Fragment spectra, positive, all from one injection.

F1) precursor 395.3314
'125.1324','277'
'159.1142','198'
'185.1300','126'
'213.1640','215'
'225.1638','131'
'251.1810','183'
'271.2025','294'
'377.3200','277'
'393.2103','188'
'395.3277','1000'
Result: Best ion formula, uncertain: C28H43O+. tR 421 s.

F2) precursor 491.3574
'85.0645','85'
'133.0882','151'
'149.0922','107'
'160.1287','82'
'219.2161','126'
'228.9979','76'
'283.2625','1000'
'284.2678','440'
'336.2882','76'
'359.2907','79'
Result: Tentatively CCCCCCCCCCCCCCCC(=O)OCCOCCOCCOCCOCC(=O)O or a related isomer (C26H50O8, [M+H]+). A better scan would help confirm this. Confidence 0.67. tR 452 s.
Peak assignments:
- m/z 85.0645 C5H9O+
- m/z 283.2625 C18H35O2+
Candidates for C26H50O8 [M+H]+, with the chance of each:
- 0.67 CCCCCCCCCCCCCCCC(=O)OCCOCCOCCOCCOCC(=O)O
- 0.33 other

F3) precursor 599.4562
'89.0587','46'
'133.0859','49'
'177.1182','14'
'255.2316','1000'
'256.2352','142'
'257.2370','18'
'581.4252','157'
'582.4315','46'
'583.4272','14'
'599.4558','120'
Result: Best ion formula, uncertain: C40H59N2O2+. This spectrum alone may not be enough to confirm it. Confidence 0.63. tR 416 s.
Peak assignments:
- m/z 255.2316 C16H31O2+
- m/z 581.4252 C40H55NO2+•
- m/z 599.4558 C40H59N2O2+ precursor
Candidates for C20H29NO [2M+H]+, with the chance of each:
- 0.30 2-Undecyl-4(1H)-quinolinone, CCCCCCCCCCCc1cc(=O)c2ccccc2[nH]1
- 0.70 other

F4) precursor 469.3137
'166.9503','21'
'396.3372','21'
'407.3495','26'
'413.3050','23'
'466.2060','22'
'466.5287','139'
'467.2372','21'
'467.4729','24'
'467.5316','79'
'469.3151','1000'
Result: Best ion formula, uncertain: C26H45O7+. A better scan would help confirm this. tR 452 s.

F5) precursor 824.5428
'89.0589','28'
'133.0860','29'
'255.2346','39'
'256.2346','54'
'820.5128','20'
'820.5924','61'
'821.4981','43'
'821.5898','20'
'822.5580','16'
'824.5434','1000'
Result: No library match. Formula: undetermined. Fragments with one fitting formula: 133.0860 C6H13O3+, 89.0589 C4H9O2+. Often a marker: 133.0860 (polyethylene glycol unit), 89.0589 (polyethylene glycol unit); isomers are possible. tR 409 s.

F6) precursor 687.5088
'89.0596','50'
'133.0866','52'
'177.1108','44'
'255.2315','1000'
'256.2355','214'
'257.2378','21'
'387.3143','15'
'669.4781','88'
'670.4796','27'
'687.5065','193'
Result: Best ion formula, uncertain: C35H73O12+. What was isolated is the M+2 isotope of that ion. Confidence 0.68. tR 413 s.

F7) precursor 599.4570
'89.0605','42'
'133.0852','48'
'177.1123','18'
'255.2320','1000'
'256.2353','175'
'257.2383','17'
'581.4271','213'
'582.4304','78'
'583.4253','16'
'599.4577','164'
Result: Best ion formula, uncertain: C31H65O10+. What was isolated is the M+2 isotope of that ion. Confidence 0.62. tR 414 s.

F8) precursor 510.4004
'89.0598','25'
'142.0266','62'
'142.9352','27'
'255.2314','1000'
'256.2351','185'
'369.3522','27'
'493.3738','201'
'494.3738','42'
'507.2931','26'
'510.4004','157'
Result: Tentatively CCCCCCCCCCCCCC(=O)OCCOCCOCCOCCOCCOCCO or a related isomer (C26H52O8, [M+NH4]+). Confidence 0.60. tR 417 s.
Peak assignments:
- m/z 255.2314 C16H31O2+
- m/z 493.3738 C26H53O8+ loss of NH3
- m/z 510.4004 C26H56NO8+ precursor
Candidates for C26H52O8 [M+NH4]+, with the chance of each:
- 0.60 CCCCCCCCCCCCCC(=O)OCCOCCOCCOCCOCCOCCO
- 0.40 other

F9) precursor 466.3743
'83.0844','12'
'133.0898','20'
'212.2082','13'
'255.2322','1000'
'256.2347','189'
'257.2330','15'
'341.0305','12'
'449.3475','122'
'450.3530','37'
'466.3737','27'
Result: Tentatively CCCCCCCCCCCCCC(=O)OCCOCCOCCOCCOCCO or a related isomer (C24H48O7, [M+NH4]+). Confidence 0.67. tR 418 s.
Peak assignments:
- m/z 255.2322 C16H31O2+
- m/z 449.3475 C24H49O7+ loss of NH3
- m/z 466.3737 C24H52NO7+ precursor
Candidates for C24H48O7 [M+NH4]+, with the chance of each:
- 0.67 CCCCCCCCCCCCCC(=O)OCCOCCOCCOCCOCCO
- 0.33 other

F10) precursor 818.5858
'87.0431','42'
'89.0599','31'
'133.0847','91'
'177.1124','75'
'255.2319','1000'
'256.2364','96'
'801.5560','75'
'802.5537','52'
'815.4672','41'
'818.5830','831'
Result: [M+NH4]+ of C40H80O15; probably CCCCCCCCCCCCCC(=O)OCCOCCOCCOCCOCCOCCOCCOCCOCCOCCOCCOCCOCCO or a near isomer. Confidence 0.76. tR 410 s.
Peak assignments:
- m/z 87.0431 C4H7O2+
- m/z 133.0847 C6H13O3+
- m/z 177.1124 C8H17O4+
- m/z 255.2319 C16H31O2+
- m/z 801.5560 C40H81O15+ loss of NH3
- m/z 802.5537 C39H80NO15+ loss of CH4
- m/z 818.5830 C40H84NO15+ precursor
Candidates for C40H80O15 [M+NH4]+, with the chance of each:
- 0.76 CCCCCCCCCCCCCC(=O)OCCOCCOCCOCCOCCOCCOCCOCCOCCOCCOCCOCCOCCO
- 0.24 other

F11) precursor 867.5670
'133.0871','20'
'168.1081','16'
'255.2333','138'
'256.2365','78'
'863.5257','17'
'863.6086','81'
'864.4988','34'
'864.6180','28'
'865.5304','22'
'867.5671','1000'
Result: Best ion formula, uncertain: C42H84NaO16+. Another ion of the same compound would help confirm this. tR 409 s.

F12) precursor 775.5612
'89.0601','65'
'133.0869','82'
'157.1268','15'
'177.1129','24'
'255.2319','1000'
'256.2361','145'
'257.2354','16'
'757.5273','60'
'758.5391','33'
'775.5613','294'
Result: Best ion formula, uncertain: C39H81O14+. What was isolated is the M+2 isotope of that ion. Confidence 0.63. tR 410 s.

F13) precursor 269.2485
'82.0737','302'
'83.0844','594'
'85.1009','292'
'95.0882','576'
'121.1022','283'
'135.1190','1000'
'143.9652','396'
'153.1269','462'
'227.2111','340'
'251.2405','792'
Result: Best ion formula, uncertain: C17H33O2+. Much of the strong signal is not assigned to this ion. tR 447 s.

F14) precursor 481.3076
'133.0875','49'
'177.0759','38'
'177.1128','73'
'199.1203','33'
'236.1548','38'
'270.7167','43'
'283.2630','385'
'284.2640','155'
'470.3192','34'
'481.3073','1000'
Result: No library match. Formula: undetermined. tR 443 s.

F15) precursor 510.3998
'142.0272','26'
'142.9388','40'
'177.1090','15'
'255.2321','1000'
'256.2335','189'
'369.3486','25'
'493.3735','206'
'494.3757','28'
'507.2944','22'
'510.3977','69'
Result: Tentatively CCCCCCCCCCCCCC(=O)OCCOCCOCCOCCOCCOCCO or a related isomer (C26H52O8, [M+NH4]+). Likely class: Fatty Acyls. Confidence 0.60. tR 416 s.
Peak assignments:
- m/z 255.2321 C16H31O2+
- m/z 493.3735 C26H53O8+ loss of NH3
- m/z 510.3977 C26H56NO8+ precursor
Candidates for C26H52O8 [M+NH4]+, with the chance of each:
- 0.60 CCCCCCCCCCCCCC(=O)OCCOCCOCCOCCOCCOCCO
- 0.40 other

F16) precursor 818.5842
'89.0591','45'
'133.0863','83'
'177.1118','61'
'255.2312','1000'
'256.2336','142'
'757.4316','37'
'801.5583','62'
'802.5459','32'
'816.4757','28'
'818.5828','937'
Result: [M+NH4]+ of C40H80O15; probably CCCCCCCCCCCCCC(=O)OCCOCCOCCOCCOCCOCCOCCOCCOCCOCCOCCOCCOCCO or a near isomer. Confidence 0.76. tR 409 s.
Peak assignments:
- m/z 89.0591 C4H9O2+
- m/z 133.0863 C6H13O3+
- m/z 177.1118 C8H17O4+
- m/z 255.2312 C16H31O2+
- m/z 801.5583 C40H81O15+ loss of NH3
- m/z 818.5828 C40H84NO15+ precursor
Candidates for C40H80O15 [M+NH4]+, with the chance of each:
- 0.76 CCCCCCCCCCCCCC(=O)OCCOCCOCCOCCOCCOCCOCCOCCOCCOCCOCCOCCOCCO
- 0.24 other

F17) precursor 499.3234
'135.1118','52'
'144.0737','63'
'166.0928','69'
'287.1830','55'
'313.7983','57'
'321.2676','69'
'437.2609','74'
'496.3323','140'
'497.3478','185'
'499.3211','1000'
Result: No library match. Formula: undetermined. Fragments with one fitting formula: 135.1118 C5H15N2O2+. tR 447 s.

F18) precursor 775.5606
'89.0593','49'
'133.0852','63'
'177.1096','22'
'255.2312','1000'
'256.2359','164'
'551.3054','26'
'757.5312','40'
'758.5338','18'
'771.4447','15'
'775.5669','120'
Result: Best ion formula, uncertain: C39H81O14+. What was isolated is the M+2 isotope of that ion. Confidence 0.62. tR 411 s.

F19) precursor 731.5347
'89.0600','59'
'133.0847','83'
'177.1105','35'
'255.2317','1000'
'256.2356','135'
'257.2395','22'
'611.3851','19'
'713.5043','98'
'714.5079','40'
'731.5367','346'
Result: Best ion formula, uncertain: C37H77O13+. What was isolated is the M+2 isotope of that ion. Confidence 0.69. tR 411 s.

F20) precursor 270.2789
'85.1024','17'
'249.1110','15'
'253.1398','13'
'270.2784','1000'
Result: Best ion formula, uncertain: C17H36NO+. A better scan would help confirm this. tR 456 s.

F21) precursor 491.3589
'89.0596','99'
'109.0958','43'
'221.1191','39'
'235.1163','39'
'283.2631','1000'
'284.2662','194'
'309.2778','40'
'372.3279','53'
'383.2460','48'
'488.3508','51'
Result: Tentatively CCCCCCCCCCCCCCCC(=O)OCCOCCOCCOCCOCC(=O)O or a related isomer (C26H50O8, [M+H]+). A better scan would help confirm this. Confidence 0.67. tR 450 s.
Peak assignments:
- m/z 89.0596 C4H9O2+
- m/z 283.2631 C18H35O2+
- m/z 309.2778 C20H37O2+
Candidates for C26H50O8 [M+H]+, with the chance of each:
- 0.67 CCCCCCCCCCCCCCCC(=O)OCCOCCOCCOCCOCC(=O)O
- 0.33 other

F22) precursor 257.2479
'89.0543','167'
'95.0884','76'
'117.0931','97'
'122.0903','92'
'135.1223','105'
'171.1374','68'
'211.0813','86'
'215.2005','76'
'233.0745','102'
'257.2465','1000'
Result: Best ion formula, uncertain: C16H33O2+. tR 456 s.

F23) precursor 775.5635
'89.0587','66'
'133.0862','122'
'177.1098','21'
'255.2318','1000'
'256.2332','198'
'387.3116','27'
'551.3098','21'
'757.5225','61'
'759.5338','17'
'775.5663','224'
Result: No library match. Formula: undetermined. Fragments with one fitting formula: 133.0862 C6H13O3+, 89.0587 C4H9O2+. tR 409 s.

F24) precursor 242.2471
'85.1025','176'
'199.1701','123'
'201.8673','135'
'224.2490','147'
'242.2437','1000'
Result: Best ion formula, uncertain: C15H32NO+. A better scan would help confirm this. tR 454 s.

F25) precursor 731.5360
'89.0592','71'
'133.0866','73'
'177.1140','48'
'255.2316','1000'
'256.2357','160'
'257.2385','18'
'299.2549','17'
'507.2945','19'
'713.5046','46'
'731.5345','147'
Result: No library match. Formula: undetermined. Fragments with one fitting formula: 133.0866 C6H13O3+, 89.0592 C4H9O2+. tR 410 s.

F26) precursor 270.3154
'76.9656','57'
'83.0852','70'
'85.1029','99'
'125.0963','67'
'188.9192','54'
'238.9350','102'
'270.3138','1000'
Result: Best ion formula, uncertain: C18H40N+. tR 426 s.

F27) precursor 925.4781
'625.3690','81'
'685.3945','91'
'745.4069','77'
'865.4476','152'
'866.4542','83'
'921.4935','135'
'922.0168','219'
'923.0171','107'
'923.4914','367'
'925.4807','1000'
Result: Best ion formula, uncertain: C45H74NaO18+. A better scan would help confirm this. tR 410 s.

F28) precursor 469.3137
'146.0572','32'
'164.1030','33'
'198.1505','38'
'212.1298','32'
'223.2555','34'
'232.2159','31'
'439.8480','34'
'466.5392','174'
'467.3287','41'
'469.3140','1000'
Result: Best ion formula, uncertain: C26H45O7+. A better scan would help confirm this. tR 449 s.

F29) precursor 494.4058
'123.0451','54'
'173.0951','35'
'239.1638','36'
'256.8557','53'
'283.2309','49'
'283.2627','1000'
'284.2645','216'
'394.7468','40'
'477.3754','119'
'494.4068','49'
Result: Best ion formula, uncertain: C26H56NO7+. Much of the strong signal is not assigned to this ion. tR 453 s.

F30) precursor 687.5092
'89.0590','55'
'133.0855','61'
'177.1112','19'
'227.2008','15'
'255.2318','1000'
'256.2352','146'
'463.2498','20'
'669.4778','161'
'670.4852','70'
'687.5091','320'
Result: Best ion formula, uncertain: C35H73O12+. What was isolated is the M+2 isotope of that ion. Confidence 0.61. tR 412 s.

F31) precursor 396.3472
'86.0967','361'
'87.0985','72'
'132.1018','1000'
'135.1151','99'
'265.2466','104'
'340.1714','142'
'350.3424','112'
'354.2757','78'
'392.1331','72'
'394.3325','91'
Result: Likely the lipid FA 18:1 amide of leucine (C24H45NO3, [M+H]+). A better scan would help confirm this. Confidence 0.73. tR 458 s.
Peak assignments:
- m/z 86.0967 C5H12N+
- m/z 132.1018 C6H14NO2+
- m/z 350.3424 C23H44NO+ loss of CH2O2

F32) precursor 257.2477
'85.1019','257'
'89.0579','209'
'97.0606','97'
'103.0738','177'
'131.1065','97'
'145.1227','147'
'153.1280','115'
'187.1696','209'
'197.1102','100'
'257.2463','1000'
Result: Likely formula C16H32O2 ([M+H]+, ion C16H33O2+). tR 454 s.

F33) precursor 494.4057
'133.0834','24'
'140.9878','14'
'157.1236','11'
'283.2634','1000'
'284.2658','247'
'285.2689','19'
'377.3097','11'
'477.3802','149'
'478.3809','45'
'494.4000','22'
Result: Composition C26H56NO7+; not identified further. Much of the strong signal is not assigned to this ion. tR 454 s.

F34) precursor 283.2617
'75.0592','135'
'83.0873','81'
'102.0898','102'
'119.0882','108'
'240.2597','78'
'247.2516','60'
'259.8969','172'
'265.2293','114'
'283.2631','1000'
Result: Best ion formula, uncertain: C18H35O2+. A better scan would help confirm this. tR 451 s.

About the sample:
Sample origin: Homo sapiens
Mass spectrometer: maXis
Study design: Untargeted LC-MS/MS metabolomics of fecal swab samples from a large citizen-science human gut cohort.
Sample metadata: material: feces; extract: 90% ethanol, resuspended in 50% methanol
Project: AmericanGut3K dataset
